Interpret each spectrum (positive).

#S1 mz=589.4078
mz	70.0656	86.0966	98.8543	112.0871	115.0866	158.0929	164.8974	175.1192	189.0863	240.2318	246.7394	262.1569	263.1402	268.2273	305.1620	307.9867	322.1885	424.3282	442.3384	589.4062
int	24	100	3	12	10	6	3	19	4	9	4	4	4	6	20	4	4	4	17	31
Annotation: Low-mass fragments fit 158.0929 C6H12N3O2+, 115.0866 C5H11N2O+, 112.0871 C5H10N3+, 86.0966 C5H12N+, 70.0656 C4H8N+. Possible markers: 86.0966 (leucine or isoleucine immonium), 70.0656 (proline immonium). Ranked ion formulas (unconfirmed): C31H53N6O5+, score 0.12. RT = 9.0 min

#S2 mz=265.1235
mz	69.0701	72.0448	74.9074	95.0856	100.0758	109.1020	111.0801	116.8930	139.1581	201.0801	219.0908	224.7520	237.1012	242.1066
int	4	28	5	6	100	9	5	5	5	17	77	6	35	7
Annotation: Low-mass fragments fit 100.0758 C5H10NO+, 95.0856 C7H11+, 72.0448 C3H6NO+. RT = 9.0 min

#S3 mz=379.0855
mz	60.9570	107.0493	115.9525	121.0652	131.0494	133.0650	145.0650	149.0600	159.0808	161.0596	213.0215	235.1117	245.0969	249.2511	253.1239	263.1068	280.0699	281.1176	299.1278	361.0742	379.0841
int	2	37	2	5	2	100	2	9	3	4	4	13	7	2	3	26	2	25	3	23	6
ann	-	C7H7O+	-	C8H9O+	-	C9H9O+	-	C9H9O2+	-	-	-	C17H15O+	-	-	-	-	-	C18H17O3+	-	C18H17O6S+	precursor
Annotation: Tentatively Enterolactone 3''-sulfate, O=C1OCC(Cc2cccc(OS(=O)(=O)O)c2)C1Cc1cccc(O)c1 or a related isomer (C18H18O7S, [M+H]+). Confidence 0.52. RT = 9.1 min.
Chance of each structure for C18H18O7S [M+H]+: Enterolactone 3'-sulfate, O=C1OCC(Cc2cccc(O)c2)C1Cc1cccc(OS(=O)(=O)O)c1 0.30 | Enterolactone 3''-sulfate, O=C1OCC(Cc2cccc(OS(=O)(=O)O)c2)C1Cc1cccc(O)c1 0.22 | none of these 0.48

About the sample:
Mass spectrometer: Q Exactive
Material: Cheese
Extract: methanol-water 1:1
Method: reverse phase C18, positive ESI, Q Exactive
Title: Burger ingredients common human diet
